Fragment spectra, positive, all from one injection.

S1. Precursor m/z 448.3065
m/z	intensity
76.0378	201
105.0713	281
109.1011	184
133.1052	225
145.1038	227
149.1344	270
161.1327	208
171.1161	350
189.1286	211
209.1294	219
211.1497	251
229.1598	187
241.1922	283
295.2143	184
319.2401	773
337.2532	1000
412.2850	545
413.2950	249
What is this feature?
Composition C26H42NO5+; not identified further. Observed at 255 s.

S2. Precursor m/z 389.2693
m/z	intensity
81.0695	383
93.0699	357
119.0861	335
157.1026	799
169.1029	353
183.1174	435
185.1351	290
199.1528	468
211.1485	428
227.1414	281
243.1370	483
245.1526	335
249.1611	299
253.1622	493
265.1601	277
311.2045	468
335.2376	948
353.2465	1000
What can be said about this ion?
Composition C24H37O4+; not identified further. Observed at 267 s.

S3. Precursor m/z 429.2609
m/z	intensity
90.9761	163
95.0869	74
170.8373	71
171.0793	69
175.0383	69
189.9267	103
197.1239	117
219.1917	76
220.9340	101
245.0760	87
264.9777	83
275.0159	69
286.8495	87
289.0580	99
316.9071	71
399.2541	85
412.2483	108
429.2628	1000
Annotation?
Composition C24H38NaO5+; not identified further. This scan alone may not settle the call. Observed at 267 s.

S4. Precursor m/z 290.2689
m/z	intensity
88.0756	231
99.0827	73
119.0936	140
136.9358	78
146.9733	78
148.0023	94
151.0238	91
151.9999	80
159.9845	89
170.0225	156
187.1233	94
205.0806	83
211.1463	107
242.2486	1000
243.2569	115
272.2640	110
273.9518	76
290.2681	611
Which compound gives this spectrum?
C16H36NO3+; most likely C16H35NO3 as [M+H]+. No structure assigned. Observed at 268 s.
Peaks:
  290.2681 = C16H36NO3+ (precursor)
  242.2486 = C15H32NO+
  88.0756 = C4H10NO+

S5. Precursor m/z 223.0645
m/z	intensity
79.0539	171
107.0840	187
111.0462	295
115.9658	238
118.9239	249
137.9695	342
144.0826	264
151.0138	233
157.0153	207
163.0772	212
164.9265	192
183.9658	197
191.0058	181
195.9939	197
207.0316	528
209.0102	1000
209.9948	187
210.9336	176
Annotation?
Ion formula probably C9H19S3+. This scan alone may not settle the call. Much of the strong signal is not assigned to this ion. Observed at 273 s.

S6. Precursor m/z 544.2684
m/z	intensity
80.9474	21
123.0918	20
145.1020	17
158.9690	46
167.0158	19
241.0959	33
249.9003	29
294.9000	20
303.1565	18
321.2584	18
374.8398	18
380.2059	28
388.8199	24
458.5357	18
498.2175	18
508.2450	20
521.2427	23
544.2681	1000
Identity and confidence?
Ion formula probably C31H39NNaO6+. This scan alone may not settle the call. Observed at 287 s.

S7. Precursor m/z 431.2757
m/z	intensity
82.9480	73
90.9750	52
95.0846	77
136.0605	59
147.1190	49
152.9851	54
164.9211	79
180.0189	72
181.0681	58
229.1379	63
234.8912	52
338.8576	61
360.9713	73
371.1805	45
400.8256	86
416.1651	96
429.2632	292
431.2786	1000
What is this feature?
Composition C24H40NaO5+; not identified further. This scan alone may not settle the call. Observed at 290 s.

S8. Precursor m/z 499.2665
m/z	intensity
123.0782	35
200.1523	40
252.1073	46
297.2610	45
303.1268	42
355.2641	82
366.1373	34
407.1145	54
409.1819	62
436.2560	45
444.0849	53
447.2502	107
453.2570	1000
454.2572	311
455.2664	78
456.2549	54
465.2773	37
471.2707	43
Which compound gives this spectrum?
Ion formula probably C27H40NaO7+. This scan alone may not settle the call. Observed at 296 s.

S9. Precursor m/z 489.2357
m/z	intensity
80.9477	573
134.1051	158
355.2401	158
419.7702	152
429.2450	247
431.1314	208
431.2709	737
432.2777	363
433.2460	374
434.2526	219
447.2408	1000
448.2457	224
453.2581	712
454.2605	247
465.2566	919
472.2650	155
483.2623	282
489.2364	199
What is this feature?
Losses from the precursor: HCl to 453.2581. No confident formula. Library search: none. Observed at 296 s.

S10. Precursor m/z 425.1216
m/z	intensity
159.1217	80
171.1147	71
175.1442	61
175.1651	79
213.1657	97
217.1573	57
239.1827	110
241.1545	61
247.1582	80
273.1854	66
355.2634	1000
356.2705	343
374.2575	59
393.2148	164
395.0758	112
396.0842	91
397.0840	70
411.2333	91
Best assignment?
Ion formula probably C21H22NaO8+. This scan alone may not settle the call. Much of the strong signal is not assigned to this ion. Observed at 297 s.

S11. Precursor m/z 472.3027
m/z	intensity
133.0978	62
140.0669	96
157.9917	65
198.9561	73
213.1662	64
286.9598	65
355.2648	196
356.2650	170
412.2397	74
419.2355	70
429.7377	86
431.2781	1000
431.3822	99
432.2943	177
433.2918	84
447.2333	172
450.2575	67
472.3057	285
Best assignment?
[M+Na]+ of C26H43NO5; probably glycodeoxycholic acid, CC(CCC(=O)NCC(=O)O)C1CCC2C3CCC4CC(O)CCC4(C)C3CC(O)C12C or a near isomer. This scan alone may not settle the call. Observed at 298 s.
Peaks:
  472.3057 = C26H43NNaO5+ (precursor)
  433.2918 = C24H42NaO5+
  355.2648 = C24H35O2+
Candidates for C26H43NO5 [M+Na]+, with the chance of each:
  glycodeoxycholic acid, CC(CCC(=O)NCC(=O)O)C1CCC2C3CCC4CC(O)CCC4(C)C3CC(O)C12C: 28%
  Glycohyodeoxycholic acid, CC(CCC(=O)NCC(=O)O)C1CCC2C3CC(O)C4CC(O)CCC4(C)C3CCC12C: 4%
  CC(CCC(=O)O)C1CCC2C3CCC4CC(OC(=O)CN)CCC4(C)C3CC(O)C12C: 4%
  something else: 64%

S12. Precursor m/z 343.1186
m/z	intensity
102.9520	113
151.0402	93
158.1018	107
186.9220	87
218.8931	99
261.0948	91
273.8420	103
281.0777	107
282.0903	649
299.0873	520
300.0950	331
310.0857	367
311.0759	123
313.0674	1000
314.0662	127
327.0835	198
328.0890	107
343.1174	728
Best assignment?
C19H19O6+; most likely C19H18O6 as [M+H]+. No structure assigned. Much of the strong signal is not assigned to this ion. Observed at 299 s.

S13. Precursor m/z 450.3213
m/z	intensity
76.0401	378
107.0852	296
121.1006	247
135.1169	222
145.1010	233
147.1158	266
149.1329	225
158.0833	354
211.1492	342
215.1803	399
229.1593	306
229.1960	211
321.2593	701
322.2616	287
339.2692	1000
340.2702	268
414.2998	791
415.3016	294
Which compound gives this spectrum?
Likely Glycoursodeoxycholic acid, CC(CCC(=O)NCC(=O)O)C1CCC2C3C(O)CC4CC(O)CCC4(C)C3CCC12C (C26H43NO5, [M+H]+). Likely class: Steroids and steroid derivatives. Observed at 307 s.
Peaks:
  414.2998 = C26H40NO3+
  339.2692 = C24H35O+
  321.2593 = C24H33+
  229.1960 = C17H25+
  229.1593 = C16H21O+
  215.1803 = C16H23+
  211.1492 = C16H19+
  149.1329 = C11H17+
  145.1010 = C11H13+
  135.1169 = C10H15+
  121.1006 = C9H13+
  107.0852 = C8H11+
  76.0401 = C2H6NO2+
Candidates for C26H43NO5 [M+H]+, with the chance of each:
  Glycoursodeoxycholic acid, CC(CCC(=O)NCC(=O)O)C1CCC2C3C(O)CC4CC(O)CCC4(C)C3CCC12C: 80%
  glycodeoxycholic acid, CC(CCC(=O)NCC(=O)O)C1CCC2C3CCC4CC(O)CCC4(C)C3CC(O)C12C: 3%
  something else: 17%

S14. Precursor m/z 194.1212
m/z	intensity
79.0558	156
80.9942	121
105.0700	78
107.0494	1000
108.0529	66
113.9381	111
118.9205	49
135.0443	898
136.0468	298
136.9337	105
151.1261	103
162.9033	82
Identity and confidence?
No confident formula. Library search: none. Observed at 311 s.

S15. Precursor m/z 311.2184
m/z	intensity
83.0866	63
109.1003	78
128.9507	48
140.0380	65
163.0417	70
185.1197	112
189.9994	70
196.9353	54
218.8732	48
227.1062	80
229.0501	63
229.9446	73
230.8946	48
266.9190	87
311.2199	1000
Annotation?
Ion formula probably C16H32NaO4+. This ion alone may not settle the call. Observed at 314 s.

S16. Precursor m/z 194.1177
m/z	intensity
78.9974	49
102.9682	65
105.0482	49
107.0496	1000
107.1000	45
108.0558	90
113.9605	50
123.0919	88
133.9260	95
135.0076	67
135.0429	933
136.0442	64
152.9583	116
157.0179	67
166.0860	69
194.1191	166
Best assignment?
Composition C11H16NO2+; not identified further. This scan alone may not settle the call. Observed at 314 s.

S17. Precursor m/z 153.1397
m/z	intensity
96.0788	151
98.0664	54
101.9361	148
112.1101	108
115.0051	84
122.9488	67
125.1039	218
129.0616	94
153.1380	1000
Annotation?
Composition C9H17N2+; not identified further. This scan alone may not settle the call. Observed at 327 s.

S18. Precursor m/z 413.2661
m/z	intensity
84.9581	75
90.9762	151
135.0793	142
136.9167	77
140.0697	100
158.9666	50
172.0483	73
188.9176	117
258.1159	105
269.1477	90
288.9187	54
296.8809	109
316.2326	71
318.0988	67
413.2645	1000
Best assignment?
Ion formula probably C24H38NaO4+. This scan alone may not settle the call. Observed at 329 s.

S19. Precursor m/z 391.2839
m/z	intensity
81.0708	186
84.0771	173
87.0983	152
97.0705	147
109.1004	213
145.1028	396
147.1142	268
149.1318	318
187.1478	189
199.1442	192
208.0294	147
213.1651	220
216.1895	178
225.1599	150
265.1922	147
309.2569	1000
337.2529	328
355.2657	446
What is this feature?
Composition C24H39O4+; not identified further. Observed at 329 s.

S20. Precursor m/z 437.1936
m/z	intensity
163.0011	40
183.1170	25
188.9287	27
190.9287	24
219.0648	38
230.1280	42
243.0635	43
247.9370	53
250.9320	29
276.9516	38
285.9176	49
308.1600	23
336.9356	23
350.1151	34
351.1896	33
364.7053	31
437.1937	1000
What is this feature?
Ion formula probably C24H30NaO6+. This scan alone may not settle the call. Observed at 331 s.

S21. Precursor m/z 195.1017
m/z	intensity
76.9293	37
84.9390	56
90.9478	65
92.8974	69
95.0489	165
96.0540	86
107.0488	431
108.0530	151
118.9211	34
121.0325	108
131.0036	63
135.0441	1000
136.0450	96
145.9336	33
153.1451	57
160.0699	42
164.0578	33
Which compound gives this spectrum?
C11H15O3+; most likely C11H14O3 as [M+H]+. No structure assigned. This scan alone may not settle the call. Observed at 331 s.
Peaks:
  135.0441 = C8H7O2+
  107.0488 = C7H7O+
  95.0489 = C6H7O+

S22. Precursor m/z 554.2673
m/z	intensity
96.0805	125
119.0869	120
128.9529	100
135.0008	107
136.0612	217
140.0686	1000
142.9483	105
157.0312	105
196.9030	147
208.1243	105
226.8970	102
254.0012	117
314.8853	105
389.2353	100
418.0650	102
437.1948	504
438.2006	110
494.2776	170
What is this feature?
By mass alone: 96.0805 C6H10N+. No confident formula. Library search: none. Observed at 333 s.

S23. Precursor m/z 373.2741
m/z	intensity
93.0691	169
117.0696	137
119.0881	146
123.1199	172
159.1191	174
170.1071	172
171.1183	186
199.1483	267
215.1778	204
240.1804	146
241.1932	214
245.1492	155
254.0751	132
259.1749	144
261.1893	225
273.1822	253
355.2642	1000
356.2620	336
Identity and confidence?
Composition C24H37O3+; not identified further. Much of the strong signal is not assigned to this ion. Observed at 339 s.

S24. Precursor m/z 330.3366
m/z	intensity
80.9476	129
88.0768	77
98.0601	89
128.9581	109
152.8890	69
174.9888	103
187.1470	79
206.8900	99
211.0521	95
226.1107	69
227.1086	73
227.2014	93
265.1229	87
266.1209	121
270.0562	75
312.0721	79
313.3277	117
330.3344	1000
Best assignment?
Composition C20H44NO2+; not identified further. This scan alone may not settle the call. Observed at 346 s.

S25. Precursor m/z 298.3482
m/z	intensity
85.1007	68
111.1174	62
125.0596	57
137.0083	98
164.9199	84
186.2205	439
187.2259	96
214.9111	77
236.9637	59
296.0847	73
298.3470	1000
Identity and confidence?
Composition C20H44N+; not identified further. This scan alone may not settle the call. Observed at 348 s.
Peaks:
  298.3470 = C20H44N+ (precursor)
  186.2205 = C12H28N+
  111.1174 = C8H15+
  85.1007 = C6H13+

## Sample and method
Organism or sample type: Propionibacterium acidifaciens
Acquired on: maXis
Extract: methanol
Time: 72 h anaerobic incubation
Strain: Propionibacterium acidifaciens F0233
Medium: fecal culture medium with bile salts
Material: bacterial culture
Method: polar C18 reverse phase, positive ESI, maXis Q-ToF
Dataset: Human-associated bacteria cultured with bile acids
